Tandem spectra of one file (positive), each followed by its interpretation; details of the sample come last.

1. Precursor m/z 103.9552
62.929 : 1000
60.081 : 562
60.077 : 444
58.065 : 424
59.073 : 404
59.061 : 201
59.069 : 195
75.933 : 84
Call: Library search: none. No formula scored well. It comes off at 11.7 min.

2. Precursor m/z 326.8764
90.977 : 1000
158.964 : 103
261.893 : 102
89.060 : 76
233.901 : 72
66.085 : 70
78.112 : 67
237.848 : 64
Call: Probably not a sample metabolite as such: salt cluster ion, C2H6O6Cl2Na4K+. Confidence 0.97. It comes off at 12.0 min.

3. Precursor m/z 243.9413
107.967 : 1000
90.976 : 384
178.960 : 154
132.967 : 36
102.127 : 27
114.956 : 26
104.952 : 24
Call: Likely inorganic or metal-containing ion. Confidence 0.80. It comes off at 12.2 min.

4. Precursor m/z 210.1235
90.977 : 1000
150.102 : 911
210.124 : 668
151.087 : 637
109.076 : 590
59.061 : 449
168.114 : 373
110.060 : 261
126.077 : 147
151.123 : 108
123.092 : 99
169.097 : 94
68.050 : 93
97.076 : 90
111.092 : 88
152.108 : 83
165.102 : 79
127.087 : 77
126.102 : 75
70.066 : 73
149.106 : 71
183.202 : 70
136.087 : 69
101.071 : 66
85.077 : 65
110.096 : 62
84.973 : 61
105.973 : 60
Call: Best ion formula, uncertain: C10H16N3O2+. Confidence 0.53. It comes off at 12.7 min.
Annotated peaks: m/z 210.124 C10H16N3O2+ precursor; m/z 169.097 C8H13N2O2+ (loss of C2H3N); m/z 168.114 C8H14N3O+ (loss of C2H2O); m/z 165.102 C9H13N2O+ (loss of CH3NO); m/z 151.123 C9H15N2+ (loss of CHNO2); m/z 151.087 C8H11N2O+ (loss of C2H5NO); m/z 150.102 C8H12N3+ (loss of C2H4O2); m/z 136.087 C7H10N3+ (loss of C3H6O2); m/z 127.087 C6H11N2O+ (loss of C4H5NO); m/z 126.102 C6H12N3+ (loss of C4H4O2); m/z 123.092 C7H11N2+ (loss of C3H5NO2); m/z 111.092 C6H11N2+ (loss of C4H5NO2); m/z 110.096 C7H12N+ (loss of C3H4N2O2); m/z 110.060 C6H8NO+ (loss of C4H8N2O); m/z 109.076 C6H9N2+ (loss of C4H7NO2); m/z 101.071 C4H9N2O+ (loss of C6H7NO); m/z 97.076 C5H9N2+ (loss of C5H7NO2); m/z 85.077 C4H9N2+ (loss of C6H7NO2); m/z 70.066 C4H8N+ (loss of C6H8N2O2); m/z 68.050 C4H6N+ (loss of C6H10N2O2); m/z 59.061 C2H7N2+ (loss of C8H9NO2)

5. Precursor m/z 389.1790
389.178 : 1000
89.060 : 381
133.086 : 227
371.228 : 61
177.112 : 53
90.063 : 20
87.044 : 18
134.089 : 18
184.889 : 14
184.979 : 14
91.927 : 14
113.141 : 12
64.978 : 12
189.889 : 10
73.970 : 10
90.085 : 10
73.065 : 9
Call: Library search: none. Ranked ion formulas (unconfirmed): C18H29O9+ 0.19. It comes off at 12.7 min.

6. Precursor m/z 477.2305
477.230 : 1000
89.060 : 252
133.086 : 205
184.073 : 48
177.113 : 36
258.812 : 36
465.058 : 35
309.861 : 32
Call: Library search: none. Ranked ion formulas (unconfirmed): C22H37O11+ 0.16. It comes off at 12.8 min.

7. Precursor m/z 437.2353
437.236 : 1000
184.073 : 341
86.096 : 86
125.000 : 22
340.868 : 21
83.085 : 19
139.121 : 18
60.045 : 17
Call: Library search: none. No formula scored well. It comes off at 12.8 min.

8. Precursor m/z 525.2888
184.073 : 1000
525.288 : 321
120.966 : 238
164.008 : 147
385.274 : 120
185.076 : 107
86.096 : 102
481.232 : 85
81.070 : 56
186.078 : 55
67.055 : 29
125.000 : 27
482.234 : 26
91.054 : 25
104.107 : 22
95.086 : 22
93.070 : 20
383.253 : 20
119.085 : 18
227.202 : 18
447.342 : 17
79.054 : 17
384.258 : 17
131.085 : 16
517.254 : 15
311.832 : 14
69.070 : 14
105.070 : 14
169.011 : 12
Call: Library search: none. No formula scored well. It comes off at 12.8 min.

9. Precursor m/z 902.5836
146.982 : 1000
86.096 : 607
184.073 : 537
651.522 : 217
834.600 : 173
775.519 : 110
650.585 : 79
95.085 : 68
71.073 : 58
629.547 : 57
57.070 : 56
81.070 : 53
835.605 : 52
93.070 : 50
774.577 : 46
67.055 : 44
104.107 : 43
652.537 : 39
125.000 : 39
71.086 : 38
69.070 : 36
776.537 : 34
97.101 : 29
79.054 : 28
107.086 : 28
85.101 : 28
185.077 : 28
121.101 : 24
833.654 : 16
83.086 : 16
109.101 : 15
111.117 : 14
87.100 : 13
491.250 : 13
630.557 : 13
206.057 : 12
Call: Best ion formula, uncertain: C49H86NNaO10P+. Another ion of the same compound would help confirm this. Confidence 0.87. It comes off at 12.8 min.
Annotated peaks: m/z 146.982 C2H5NaO4P+; m/z 104.107 C5H14NO+; m/z 95.085 C7H11+; m/z 93.070 C7H9+; m/z 86.096 C5H12N+; m/z 81.070 C6H9+; m/z 67.055 C5H7+; m/z 57.070 C4H9+

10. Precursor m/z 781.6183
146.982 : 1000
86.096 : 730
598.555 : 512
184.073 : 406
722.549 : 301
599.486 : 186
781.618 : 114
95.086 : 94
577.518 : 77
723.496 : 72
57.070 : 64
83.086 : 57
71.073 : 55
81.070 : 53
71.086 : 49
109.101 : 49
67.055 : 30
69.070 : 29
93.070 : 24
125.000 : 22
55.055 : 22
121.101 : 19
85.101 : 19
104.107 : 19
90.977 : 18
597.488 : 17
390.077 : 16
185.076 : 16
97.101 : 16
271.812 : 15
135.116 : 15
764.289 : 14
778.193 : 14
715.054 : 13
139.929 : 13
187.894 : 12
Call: Ion C43H87N2NaO6P+, likely [M+Na]+ of C43H87N2O6P; structure open. Confidence 0.73. It comes off at 12.9 min.
Annotated peaks: m/z 781.618 C43H87N2NaO6P+ precursor; m/z 722.549 C40H78NNaO6P+ (loss of C3H9N); m/z 599.486 C32H69N2NaO4P+ (loss of C11H18O2); m/z 146.982 C2H5NaO4P+; m/z 109.101 C8H13+; m/z 95.086 C7H11+; m/z 86.096 C5H12N+; m/z 83.086 C6H11+; m/z 81.070 C6H9+; m/z 71.086 C5H11+; m/z 57.070 C4H9+

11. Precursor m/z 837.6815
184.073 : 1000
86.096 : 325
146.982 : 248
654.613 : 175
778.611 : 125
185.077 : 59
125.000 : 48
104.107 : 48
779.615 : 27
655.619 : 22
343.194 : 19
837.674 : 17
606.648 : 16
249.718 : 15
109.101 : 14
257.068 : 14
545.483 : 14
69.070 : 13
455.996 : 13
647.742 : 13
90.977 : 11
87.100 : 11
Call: Ion formula C47H95N2NaO6P+; adduct and structure open. Likely class: Sphingolipids. This scan alone may not settle the call. Confidence 0.93. It comes off at 12.9 min.
Annotated peaks: m/z 837.674 C47H95N2NaO6P+ precursor; m/z 778.611 C44H86NNaO6P+ (loss of C3H9N); m/z 146.982 C2H5NaO4P+; m/z 104.107 C5H14NO+; m/z 86.096 C5H12N+

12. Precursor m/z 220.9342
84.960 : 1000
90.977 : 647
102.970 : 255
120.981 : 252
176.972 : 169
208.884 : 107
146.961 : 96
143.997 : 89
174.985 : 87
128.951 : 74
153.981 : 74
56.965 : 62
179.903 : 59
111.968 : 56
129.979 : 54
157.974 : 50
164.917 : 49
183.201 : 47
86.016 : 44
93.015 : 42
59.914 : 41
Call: Likely inorganic or metal-containing ion. Confidence 0.65. It comes off at 13.1 min.

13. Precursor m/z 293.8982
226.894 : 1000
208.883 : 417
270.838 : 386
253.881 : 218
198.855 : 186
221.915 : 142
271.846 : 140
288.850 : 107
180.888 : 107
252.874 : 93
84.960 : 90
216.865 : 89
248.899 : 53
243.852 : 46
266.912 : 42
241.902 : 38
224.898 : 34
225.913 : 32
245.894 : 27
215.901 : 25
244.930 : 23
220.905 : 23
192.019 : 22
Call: Likely inorganic or metal-containing ion. Confidence 0.80. It comes off at 13.2 min.

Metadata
Instrument: Q Exactive
Preparation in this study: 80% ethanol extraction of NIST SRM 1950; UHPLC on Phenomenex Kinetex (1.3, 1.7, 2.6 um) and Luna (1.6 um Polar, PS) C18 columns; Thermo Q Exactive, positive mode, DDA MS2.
This injection: run type: pooled QC; method: Luna 1.6 um C18 PS
Project: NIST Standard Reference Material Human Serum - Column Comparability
